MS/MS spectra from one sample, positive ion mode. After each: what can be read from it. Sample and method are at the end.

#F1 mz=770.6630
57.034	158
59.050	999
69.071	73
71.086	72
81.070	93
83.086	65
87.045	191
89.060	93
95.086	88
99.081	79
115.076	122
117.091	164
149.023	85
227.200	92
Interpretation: By mass alone: 89.060 C4H9O2+, 87.045 C4H7O2+, 83.086 C6H11+, 71.086 C5H11+, 69.071 C5H9+, 59.050 C3H7O+, 57.034 C3H5O+. Retention 46.1 min.

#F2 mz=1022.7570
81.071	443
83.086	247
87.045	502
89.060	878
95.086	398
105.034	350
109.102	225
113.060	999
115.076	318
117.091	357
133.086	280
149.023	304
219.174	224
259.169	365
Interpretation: Ion formula probably C51H108NO18+. This spectrum alone may not be enough to confirm it. (p = 0.57). Retention 46.1 min.
Peak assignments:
  259.169 C17H23O2+
  219.174 C15H23O+
  117.091 C6H13O2+
  115.076 C6H11O2+
  113.060 C6H9O2+
  109.102 C8H13+
  105.034 C7H5O+
  95.086 C7H11+
  89.060 C4H9O2+
  87.045 C4H7O2+
  83.086 C6H11+
  81.071 C6H9+

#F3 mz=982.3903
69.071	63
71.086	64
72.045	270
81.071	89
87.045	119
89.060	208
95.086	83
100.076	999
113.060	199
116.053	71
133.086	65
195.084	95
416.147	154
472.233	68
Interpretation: By mass alone: 89.060 C4H9O2+, 87.045 C4H7O2+, 81.071 C6H9+, 72.045 C3H6NO+, 71.086 C5H11+, 69.071 C5H9+. Possible markers: 89.060 (polyethylene glycol unit). Retention 46.1 min.

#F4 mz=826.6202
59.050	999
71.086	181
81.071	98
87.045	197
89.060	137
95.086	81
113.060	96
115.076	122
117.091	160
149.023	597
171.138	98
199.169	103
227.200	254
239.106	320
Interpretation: By mass alone: 89.060 C4H9O2+, 87.045 C4H7O2+, 81.071 C6H9+, 71.086 C5H11+, 59.050 C3H7O+. Retention 46.1 min.

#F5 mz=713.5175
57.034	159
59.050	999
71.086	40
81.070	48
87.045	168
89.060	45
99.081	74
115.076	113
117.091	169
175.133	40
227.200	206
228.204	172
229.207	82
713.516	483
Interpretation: Tentative formulas, best first: C40H73O10+ 0.19. By mass alone: 87.045 C4H7O2+, 59.050 C3H7O+, 57.034 C3H5O+. Retention 46.1 min.

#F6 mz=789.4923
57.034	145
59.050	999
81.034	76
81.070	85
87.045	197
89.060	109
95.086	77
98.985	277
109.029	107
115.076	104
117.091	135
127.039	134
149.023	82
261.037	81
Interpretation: By mass alone: 89.060 C4H9O2+, 87.045 C4H7O2+, 59.050 C3H7O+, 57.034 C3H5O+. Retention 46.1 min.

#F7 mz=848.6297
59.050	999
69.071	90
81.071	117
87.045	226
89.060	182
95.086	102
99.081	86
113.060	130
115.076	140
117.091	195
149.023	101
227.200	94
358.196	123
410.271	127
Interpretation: Ion C42H90NO15+, likely [M+NH4]+ of C42H86O15; structure open. (p = 0.75). Retention 46.1 min.
Peak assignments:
  410.271 C26H36NO3+
  227.200 C14H27O2+
  117.091 C6H13O2+
  115.076 C6H11O2+
  113.060 C6H9O2+
  99.081 C6H11O+
  95.086 C7H11+
  89.060 C4H9O2+
  87.045 C4H7O2+
  81.071 C6H9+
  69.071 C5H9+
  59.050 C3H7O+
Possible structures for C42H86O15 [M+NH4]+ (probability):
  CC(O)COC(C)COC(C)COC(C)COC(C)COC(C)COC(C)COC(C)COC(C)COC(C)COC(C)COC(C)COC(C)COC(C)CO: 10%
  not listed: 90%

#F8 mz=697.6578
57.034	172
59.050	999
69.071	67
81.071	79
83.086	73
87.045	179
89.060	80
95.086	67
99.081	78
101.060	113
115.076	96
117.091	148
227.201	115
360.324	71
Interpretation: Tentative formulas, best first: C46H85N2O2+ 0.16. By mass alone: 89.060 C4H9O2+, 87.045 C4H7O2+, 83.086 C6H11+, 81.071 C6H9+, 69.071 C5H9+, 59.050 C3H7O+, 57.034 C3H5O+. Retention 46.1 min.

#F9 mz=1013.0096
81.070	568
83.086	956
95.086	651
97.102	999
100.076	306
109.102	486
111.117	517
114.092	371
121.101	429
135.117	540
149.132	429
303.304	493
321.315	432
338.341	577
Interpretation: By mass alone: 111.117 C8H15+, 97.102 C7H13+, 83.086 C6H11+, 81.070 C6H9+. Retention 46.1 min.

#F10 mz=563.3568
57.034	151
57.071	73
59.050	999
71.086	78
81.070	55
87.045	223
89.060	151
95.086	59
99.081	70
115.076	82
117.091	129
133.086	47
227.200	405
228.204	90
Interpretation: Tentative formulas, best first: C32H51O8+ 0.18. By mass alone: 89.060 C4H9O2+, 87.045 C4H7O2+, 71.086 C5H11+, 59.050 C3H7O+, 57.071 C4H9+, 57.034 C3H5O+. Possible markers: 89.060 (polyethylene glycol unit). Retention 46.1 min.

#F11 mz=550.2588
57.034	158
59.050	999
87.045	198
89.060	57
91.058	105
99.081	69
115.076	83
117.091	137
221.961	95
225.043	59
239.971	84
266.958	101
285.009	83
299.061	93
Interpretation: By mass alone: 89.060 C4H9O2+, 87.045 C4H7O2+, 59.050 C3H7O+, 57.034 C3H5O+. Retention 46.1 min.

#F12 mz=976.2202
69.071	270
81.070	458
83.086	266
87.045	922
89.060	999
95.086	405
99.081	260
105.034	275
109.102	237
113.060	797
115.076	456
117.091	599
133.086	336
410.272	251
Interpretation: By mass alone: 89.060 C4H9O2+, 87.045 C4H7O2+, 83.086 C6H11+, 81.070 C6H9+, 69.071 C5H9+. Possible markers: 89.060 (polyethylene glycol unit). Retention 46.1 min.

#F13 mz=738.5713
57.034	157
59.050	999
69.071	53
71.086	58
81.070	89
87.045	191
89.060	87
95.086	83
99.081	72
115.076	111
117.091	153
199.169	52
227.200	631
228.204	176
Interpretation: By mass alone: 89.060 C4H9O2+, 87.045 C4H7O2+, 81.070 C6H9+, 71.086 C5H11+, 69.071 C5H9+, 59.050 C3H7O+, 57.034 C3H5O+. Retention 46.2 min.

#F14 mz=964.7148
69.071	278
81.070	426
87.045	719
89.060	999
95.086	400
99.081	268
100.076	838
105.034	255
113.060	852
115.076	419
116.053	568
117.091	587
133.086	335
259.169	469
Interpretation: By mass alone: 89.060 C4H9O2+, 87.045 C4H7O2+, 81.070 C6H9+, 69.071 C5H9+. Possible markers: 89.060 (polyethylene glycol unit). Retention 46.2 min.

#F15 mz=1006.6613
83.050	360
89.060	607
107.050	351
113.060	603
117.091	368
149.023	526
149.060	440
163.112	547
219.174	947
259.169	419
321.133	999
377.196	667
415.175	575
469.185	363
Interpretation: By mass alone: 89.060 C4H9O2+. Possible markers: 89.060 (polyethylene glycol unit). Retention 46.3 min.

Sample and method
Organism: Theonella swinhoei
Mass spectrometer: Q Exactive
Study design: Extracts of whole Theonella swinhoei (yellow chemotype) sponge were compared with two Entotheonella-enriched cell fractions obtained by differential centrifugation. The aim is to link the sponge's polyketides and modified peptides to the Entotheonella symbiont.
Sample metadata: strain: yellow chemotype
Project: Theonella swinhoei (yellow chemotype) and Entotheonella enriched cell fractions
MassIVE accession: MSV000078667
